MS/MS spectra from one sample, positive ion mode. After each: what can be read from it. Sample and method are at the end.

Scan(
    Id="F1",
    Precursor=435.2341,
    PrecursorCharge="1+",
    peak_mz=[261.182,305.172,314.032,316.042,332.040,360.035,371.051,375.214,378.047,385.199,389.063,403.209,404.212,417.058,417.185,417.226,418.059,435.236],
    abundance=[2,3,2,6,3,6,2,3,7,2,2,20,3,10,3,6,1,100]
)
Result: Tentative composition C22H36NaO7+. It comes off at 4.4 min.

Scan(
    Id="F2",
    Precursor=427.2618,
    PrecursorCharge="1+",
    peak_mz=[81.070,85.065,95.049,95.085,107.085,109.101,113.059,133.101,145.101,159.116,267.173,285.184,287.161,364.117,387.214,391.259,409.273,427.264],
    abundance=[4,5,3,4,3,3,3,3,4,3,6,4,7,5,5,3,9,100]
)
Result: By mass alone: 159.116 C12H15+, 145.101 C11H13+, 133.101 C10H13+, 113.059 C6H9O2+, 109.101 C8H13+, 107.085 C8H11+, 95.085 C7H11+, 95.049 C6H7O+, 85.065 C5H9O+, 81.070 C6H9+. It comes off at 4.4 min.

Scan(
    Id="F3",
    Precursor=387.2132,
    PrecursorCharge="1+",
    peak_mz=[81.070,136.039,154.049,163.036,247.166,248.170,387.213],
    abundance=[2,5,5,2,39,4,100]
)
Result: Ion C21H32NaO5+, likely [M+Na]+ of C21H32O5; structure open. (p = 0.85). It comes off at 4.5 min.
Peaks:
m/z 81.070 C6H9+
m/z 163.036 C7H8NaO3+
m/z 247.166 C14H24NaO2+
m/z 387.213 precursor

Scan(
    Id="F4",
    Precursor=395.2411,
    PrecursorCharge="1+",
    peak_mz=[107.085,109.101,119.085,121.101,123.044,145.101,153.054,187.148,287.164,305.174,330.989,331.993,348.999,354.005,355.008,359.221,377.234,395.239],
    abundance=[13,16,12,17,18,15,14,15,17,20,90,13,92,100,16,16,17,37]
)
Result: The ion is C22H35O6+. This scan alone may not settle the call. Some main peaks are unassigned, so the spectrum may be mixed. It comes off at 4.5 min.

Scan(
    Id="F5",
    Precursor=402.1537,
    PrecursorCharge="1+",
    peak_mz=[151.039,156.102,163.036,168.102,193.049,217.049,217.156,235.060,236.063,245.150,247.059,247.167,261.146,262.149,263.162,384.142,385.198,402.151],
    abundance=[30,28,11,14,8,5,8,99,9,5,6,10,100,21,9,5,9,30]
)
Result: By mass alone: 168.102 C9H14NO2+, 156.102 C8H14NO2+. It comes off at 4.5 min.

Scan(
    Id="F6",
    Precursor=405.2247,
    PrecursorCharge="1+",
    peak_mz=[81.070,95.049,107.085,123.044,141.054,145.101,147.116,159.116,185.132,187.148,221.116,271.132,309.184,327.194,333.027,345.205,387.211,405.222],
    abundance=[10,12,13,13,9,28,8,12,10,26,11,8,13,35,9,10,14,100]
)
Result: Losses from the precursor: C2H4O2 to 345.205. By mass alone: 159.116 C12H15+, 147.116 C11H15+, 145.101 C11H13+, 141.054 C7H9O3+, 123.044 C7H7O2+, 107.085 C8H11+, 95.049 C6H7O+, 81.070 C6H9+. It comes off at 4.5 min.

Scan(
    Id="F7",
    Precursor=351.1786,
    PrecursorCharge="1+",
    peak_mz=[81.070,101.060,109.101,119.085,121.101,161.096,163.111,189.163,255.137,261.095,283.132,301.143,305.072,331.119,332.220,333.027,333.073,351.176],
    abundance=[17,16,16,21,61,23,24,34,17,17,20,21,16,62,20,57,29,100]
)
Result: By mass alone: 163.111 C11H15O+, 119.085 C9H11+, 109.101 C8H13+, 101.060 C5H9O2+, 81.070 C6H9+. It comes off at 4.5 min.

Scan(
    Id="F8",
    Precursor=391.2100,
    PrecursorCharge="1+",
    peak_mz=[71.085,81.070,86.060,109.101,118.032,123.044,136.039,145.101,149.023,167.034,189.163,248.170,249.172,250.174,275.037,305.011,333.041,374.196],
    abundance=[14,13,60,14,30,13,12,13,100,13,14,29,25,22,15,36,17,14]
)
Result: The ion is C22H31O6+. It comes off at 4.5 min.

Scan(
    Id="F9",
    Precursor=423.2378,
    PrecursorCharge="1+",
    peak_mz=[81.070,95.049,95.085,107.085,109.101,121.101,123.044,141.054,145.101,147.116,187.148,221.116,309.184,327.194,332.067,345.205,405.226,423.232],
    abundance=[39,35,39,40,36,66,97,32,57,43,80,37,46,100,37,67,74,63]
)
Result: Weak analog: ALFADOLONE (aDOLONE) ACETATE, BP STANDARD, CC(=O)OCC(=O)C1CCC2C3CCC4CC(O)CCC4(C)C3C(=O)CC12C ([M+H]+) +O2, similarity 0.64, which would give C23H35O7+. Tentative formulas, best first: C24H31N4O3+ 0.57; C23H35O7+ 0.43. The first would be C24H30N4O3 as [M+H]+. Under C24H31N4O3+: fragment formulas: 327.194 C21H27O3+, 309.184 C21H25O2+, 187.148 C14H19+, 147.116 C11H15+, 145.101 C11H13+, 141.054 C7H9O3+, 123.044 C7H7O2+, 109.101 C8H13+, 107.085 C8H11+, 95.085 C7H11+, 95.049 C6H7O+, 81.070 C6H9+. It comes off at 4.5 min.

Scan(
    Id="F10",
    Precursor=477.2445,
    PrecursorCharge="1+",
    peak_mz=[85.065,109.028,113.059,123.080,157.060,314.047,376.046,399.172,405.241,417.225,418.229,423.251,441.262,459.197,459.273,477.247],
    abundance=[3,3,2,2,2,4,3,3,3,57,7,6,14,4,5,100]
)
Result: Ion C24H38NaO8+, likely [M+Na]+ of C24H38O8; structure open. (p = 0.79). It comes off at 4.5 min.
Peaks:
m/z 85.065 C5H9O+
m/z 109.028 C6H5O2+
m/z 113.059 C6H9O2+
m/z 417.225 C22H34NaO6+ (C2H4O2 lost)
m/z 477.247 precursor

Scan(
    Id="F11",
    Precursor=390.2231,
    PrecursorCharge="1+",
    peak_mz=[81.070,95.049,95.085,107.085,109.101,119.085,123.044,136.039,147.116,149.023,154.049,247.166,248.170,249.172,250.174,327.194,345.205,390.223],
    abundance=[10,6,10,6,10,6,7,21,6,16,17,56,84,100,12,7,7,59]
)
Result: Tentative composition C20H33NNaO5+. This ion alone may not settle the call. (p = 0.63). It comes off at 4.5 min.
Peaks:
m/z 81.070 C6H9+
m/z 95.049 C6H7O+
m/z 95.085 C7H11+
m/z 107.085 C8H11+
m/z 109.101 C8H13+
m/z 119.085 C9H11+
m/z 123.044 C7H7O2+
m/z 136.039 C7H6NO2+
m/z 147.116 C11H15+
m/z 149.023 C8H5O3+
m/z 154.049 C7H8NO3+
m/z 247.166 C14H24NaO2+
m/z 249.172 C15H23NO2+•
m/z 390.223 precursor

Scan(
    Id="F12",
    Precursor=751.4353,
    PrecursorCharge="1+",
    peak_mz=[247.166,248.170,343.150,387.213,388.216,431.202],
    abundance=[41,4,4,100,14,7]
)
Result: Tentative formulas, best first: C42H64NaO10+ 0.11. It comes off at 4.5 min.

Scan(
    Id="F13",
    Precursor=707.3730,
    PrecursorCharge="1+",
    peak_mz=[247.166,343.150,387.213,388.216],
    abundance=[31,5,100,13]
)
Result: Tentative formulas, best first: C39H56NaO10+ 0.14. It comes off at 4.5 min.

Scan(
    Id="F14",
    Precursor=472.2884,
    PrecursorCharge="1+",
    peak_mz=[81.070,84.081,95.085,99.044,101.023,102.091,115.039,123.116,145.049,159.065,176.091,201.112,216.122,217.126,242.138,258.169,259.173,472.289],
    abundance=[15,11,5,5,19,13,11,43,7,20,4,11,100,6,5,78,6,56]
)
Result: Tentative composition C24H42NO8+. This scan alone may not settle the call. (p = 0.77). It comes off at 4.6 min.
Peaks:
m/z 81.070 C6H9+
m/z 84.081 C5H10N+
m/z 95.085 C7H11+
m/z 99.044 C5H7O2+
m/z 101.023 C4H5O3+
m/z 102.091 C5H12NO+
m/z 115.039 C5H7O3+
m/z 123.116 C9H15+
m/z 145.049 C6H9O4+
m/z 159.065 C7H11O4+
m/z 176.091 C7H14NO4+
m/z 201.112 C10H17O4+
m/z 216.122 C10H18NO4+
m/z 242.138 C12H20NO4+
m/z 258.169 C13H24NO4+
m/z 472.289 precursor

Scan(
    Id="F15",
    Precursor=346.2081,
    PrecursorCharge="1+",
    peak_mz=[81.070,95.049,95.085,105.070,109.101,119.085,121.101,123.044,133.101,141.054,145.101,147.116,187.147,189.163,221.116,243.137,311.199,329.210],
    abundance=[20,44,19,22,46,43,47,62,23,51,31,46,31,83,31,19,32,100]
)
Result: By mass alone: 147.116 C11H15+, 145.101 C11H13+, 141.054 C7H9O3+, 133.101 C10H13+, 123.044 C7H7O2+, 119.085 C9H11+, 109.101 C8H13+, 105.070 C8H9+, 95.085 C7H11+, 95.049 C6H7O+, 81.070 C6H9+. It comes off at 4.6 min.

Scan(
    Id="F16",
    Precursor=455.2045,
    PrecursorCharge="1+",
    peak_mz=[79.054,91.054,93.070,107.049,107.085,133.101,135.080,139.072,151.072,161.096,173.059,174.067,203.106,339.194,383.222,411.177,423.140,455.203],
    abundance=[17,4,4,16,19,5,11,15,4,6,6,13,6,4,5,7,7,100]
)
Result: Tentative composition C22H32KN4O4+. This ion alone may not settle the call. (p = 0.72). It comes off at 4.6 min.
Peaks:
m/z 79.054 C6H7+
m/z 91.054 C7H7+
m/z 93.070 C7H9+
m/z 107.049 C7H7O+
m/z 107.085 C8H11+
m/z 133.101 C10H13+
m/z 135.080 C9H11O+
m/z 161.096 C11H13O+
m/z 173.059 C11H9O2+
m/z 174.067 C9H13KN+
m/z 203.106 C13H15O2+
m/z 339.194 C18H28KN4+
m/z 411.177 C20H28KN4O3+ (C2H4O lost)
m/z 455.203 precursor

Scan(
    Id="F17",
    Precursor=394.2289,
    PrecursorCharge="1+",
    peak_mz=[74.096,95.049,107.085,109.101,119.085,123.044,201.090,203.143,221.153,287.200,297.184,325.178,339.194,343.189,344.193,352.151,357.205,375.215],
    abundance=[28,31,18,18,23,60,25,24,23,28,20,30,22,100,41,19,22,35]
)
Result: Tentative composition C22H33O6+. What was isolated is the M+1 isotope of that ion. (p = 0.59). It comes off at 4.6 min.

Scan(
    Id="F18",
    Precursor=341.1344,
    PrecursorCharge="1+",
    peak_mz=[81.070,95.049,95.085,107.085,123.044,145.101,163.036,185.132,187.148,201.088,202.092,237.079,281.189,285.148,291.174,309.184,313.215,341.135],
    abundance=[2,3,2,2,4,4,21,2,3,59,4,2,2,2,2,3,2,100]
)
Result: Ion C18H22NaO5+, likely [M+Na]+ of C18H22O5; structure open. This ion alone may not settle the call. (p = 0.71). It comes off at 4.6 min.
Peaks:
m/z 95.049 C6H7O+
m/z 123.044 C7H7O2+
m/z 145.101 C11H13+
m/z 163.036 C7H8NaO3+
m/z 187.148 C14H19+
m/z 201.088 C11H14NaO2+
m/z 341.135 precursor

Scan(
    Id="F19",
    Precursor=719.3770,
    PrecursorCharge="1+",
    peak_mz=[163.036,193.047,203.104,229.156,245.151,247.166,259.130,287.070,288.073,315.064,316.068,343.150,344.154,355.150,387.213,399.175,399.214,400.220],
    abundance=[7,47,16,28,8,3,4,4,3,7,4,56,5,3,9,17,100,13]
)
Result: Tentative composition C40H56NaO10+. (p = 0.51). It comes off at 4.6 min.
Peaks:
m/z 163.036 C7H8NaO3+
m/z 193.047 C8H10NaO4+
m/z 203.104 C11H16NaO2+
m/z 229.156 C14H22NaO+
m/z 245.151 C14H22NaO2+
m/z 287.070 C19H11O3+
m/z 315.064 C20H11O4+
m/z 343.150 C18H24NaO5+
m/z 387.213 C21H32NaO5+
m/z 399.214 C22H32NaO5+

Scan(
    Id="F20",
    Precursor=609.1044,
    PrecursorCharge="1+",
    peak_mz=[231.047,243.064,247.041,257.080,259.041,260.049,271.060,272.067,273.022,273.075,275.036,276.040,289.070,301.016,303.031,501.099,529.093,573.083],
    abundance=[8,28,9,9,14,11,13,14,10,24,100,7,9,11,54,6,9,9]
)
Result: Tentative composition C30H25O12S+. This scan alone may not settle the call. (p = 0.84). It comes off at 4.6 min.
Peaks:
m/z 231.047 C13H11O2S+
m/z 243.064 C14H11O4+
m/z 257.080 C15H13O4+
m/z 259.041 C14H11O3S+
m/z 260.049 C14H12O3S+•
m/z 271.060 C15H11O5+
m/z 272.067 C15H12O5+•
m/z 273.022 C14H9O4S+
m/z 273.075 C15H13O5+
m/z 275.036 C14H11O4S+
m/z 289.070 C15H13O6+
m/z 301.016 C15H9O5S+
m/z 303.031 C15H11O5S+
m/z 501.099 C28H21O7S+
m/z 529.093 C29H21O8S+ (CH4O4 lost)
m/z 573.083 C30H21O10S+ (2 H2O lost)

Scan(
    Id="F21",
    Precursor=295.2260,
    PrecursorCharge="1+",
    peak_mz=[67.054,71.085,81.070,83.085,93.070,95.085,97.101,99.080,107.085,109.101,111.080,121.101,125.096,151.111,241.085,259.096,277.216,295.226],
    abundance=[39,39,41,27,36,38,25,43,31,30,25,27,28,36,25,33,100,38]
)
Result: A weak lead: FA 18:3;O, C18H30O3, [M+H]+. (p = 0.53). It comes off at 4.6 min.
Peaks:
m/z 67.054 C5H7+
m/z 71.085 C5H11+
m/z 81.070 C6H9+
m/z 83.085 C6H11+
m/z 93.070 C7H9+
m/z 95.085 C7H11+
m/z 97.101 C7H13+
m/z 99.080 C6H11O+
m/z 107.085 C8H11+
m/z 109.101 C8H13+
m/z 111.080 C7H11O+
m/z 125.096 C8H13O+
m/z 151.111 C10H15O+
m/z 277.216 C18H29O2+ (H2O lost)
m/z 295.226 precursor

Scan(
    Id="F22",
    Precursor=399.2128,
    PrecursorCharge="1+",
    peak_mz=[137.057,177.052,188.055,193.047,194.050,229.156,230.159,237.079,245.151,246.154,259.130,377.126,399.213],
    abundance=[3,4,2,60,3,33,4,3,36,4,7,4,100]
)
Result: Ion C22H32NaO5+, likely [M+Na]+ of C22H32O5; structure open. This scan alone may not settle the call. (p = 0.85). It comes off at 4.6 min.
Peaks:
m/z 137.057 C6H10NaO2+
m/z 177.052 C8H10NaO3+
m/z 193.047 C8H10NaO4+
m/z 229.156 C14H22NaO+
m/z 245.151 C14H22NaO2+
m/z 259.130 C14H20NaO3+
m/z 399.213 precursor

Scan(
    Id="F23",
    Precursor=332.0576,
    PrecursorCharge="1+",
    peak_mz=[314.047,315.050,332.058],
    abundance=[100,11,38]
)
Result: Tentative composition C16H14NO5S+. (p = 0.51). It comes off at 4.6 min.
Peaks:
m/z 314.047 C16H12NO4S+ (H2O lost)
m/z 332.058 precursor
Candidates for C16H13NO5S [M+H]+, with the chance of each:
Altenusinoide B, COc1cc(O)c(C(=O)O)c(-c2cc(O)c3ncsc3c2C)c1, p=17%
Altenusinoide A, COc1cc(O)c(C(=O)O)c(-c2c(C)cc(O)c3ncsc23)c1, p=10%
none of these, p=73%

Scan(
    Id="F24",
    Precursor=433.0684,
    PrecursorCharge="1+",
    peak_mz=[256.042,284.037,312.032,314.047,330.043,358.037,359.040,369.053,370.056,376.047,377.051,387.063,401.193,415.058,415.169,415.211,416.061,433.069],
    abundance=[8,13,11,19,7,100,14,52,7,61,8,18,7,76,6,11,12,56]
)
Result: Reads as iron adduct ion (FeC18H21N2O7+). (p = 0.57). It comes off at 4.6 min.

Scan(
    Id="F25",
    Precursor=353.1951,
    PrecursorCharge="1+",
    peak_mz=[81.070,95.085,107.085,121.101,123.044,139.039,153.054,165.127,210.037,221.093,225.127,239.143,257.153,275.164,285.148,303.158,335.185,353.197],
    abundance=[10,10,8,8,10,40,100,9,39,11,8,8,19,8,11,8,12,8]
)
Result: Ion C19H29O6+, likely [M+H]+ of C19H28O6; structure open. (p = 0.84). It comes off at 4.7 min.
Peaks:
m/z 81.070 C6H9+
m/z 95.085 C7H11+
m/z 107.085 C8H11+
m/z 123.044 C7H7O2+
m/z 139.039 C7H7O3+
m/z 153.054 C8H9O3+
m/z 165.127 C11H17O+
m/z 225.127 C16H17O+
m/z 239.143 C17H19O+
m/z 257.153 C17H21O2+ (C2H8O4 lost)
m/z 275.164 C17H23O3+ (C2H6O3 lost)
m/z 285.148 C18H21O3+ (CH8O3 lost)
m/z 303.158 C18H23O4+ (CH6O2 lost)
m/z 335.185 C19H27O5+ (H2O lost)
m/z 353.197 precursor

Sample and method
Organism or sample type: Alternaria
MS platform: Q Exactive
Time: 3 weeks
Material: fungal culture extract
Extract: ethyl acetate
Method: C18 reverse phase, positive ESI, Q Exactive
Dataset: Chemical and Genetic Fungal Diversity
